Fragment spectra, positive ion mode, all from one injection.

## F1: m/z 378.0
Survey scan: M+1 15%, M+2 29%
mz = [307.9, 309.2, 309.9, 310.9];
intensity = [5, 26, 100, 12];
Tentative composition C15H17Cl3N3O2+. What was isolated is the M+2 isotope of that ion. tR 43.5 min. Energy setting: 35.

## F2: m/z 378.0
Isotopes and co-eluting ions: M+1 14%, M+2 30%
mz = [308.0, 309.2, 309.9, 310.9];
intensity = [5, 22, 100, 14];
Tentative composition C15H17Cl3N3O2+. What was isolated is the M+2 isotope of that ion. tR 43.4 min. Energy setting: 35.

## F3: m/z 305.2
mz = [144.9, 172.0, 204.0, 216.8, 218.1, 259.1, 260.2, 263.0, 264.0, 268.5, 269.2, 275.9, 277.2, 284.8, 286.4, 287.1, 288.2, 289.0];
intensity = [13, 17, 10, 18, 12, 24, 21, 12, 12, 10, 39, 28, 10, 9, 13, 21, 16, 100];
Tentative composition C12H26NaO7+. The call may need more than this one scan. The spectrum may be mixed. tR 42.9 min. Energy setting: 35.

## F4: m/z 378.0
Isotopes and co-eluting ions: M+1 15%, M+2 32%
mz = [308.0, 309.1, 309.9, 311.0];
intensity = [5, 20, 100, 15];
Tentative composition C15H17Cl3N3O2+. What was isolated is the M+2 isotope of that ion. tR 43.1 min. Energy setting: 35.

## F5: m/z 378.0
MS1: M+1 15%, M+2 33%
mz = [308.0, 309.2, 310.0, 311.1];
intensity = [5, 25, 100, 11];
[M+H]+ of C15H16Cl3N3O2, probably Prochloraz, CCCN(CCOc1c(Cl)cc(Cl)cc1Cl)C(=O)n1ccnc1. What was isolated is the M+2 isotope of that ion. tR 43.2 min. Energy setting: 35.

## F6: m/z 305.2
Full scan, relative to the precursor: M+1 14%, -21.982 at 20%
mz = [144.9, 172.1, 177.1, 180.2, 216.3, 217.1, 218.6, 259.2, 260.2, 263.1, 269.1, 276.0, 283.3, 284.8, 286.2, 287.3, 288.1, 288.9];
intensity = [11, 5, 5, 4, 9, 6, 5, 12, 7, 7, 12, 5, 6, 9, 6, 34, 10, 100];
Tentative composition C12H26NaO7+. The call may need more than this one scan. tR 43.2 min. Energy setting: 35.

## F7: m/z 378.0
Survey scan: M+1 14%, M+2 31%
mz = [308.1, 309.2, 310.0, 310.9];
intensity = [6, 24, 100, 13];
Tentative composition C15H17Cl3N3O2+. What was isolated is the M+2 isotope of that ion. tR 42.9 min. Energy setting: 35.

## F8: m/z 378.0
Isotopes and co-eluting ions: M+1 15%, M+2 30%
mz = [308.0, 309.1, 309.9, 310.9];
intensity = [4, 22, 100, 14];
Tentative composition C15H17Cl3N3O2+. What was isolated is the M+2 isotope of that ion. tR 43.3 min. Energy setting: 35.

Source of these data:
Study organism: Lotus japonicus
MS platform: LTQ-FT (Thermo Fisher Scientific)
Sample metadata: organism: Lotus japonicus; tissue: leaf; ecotype: MG-20
Study: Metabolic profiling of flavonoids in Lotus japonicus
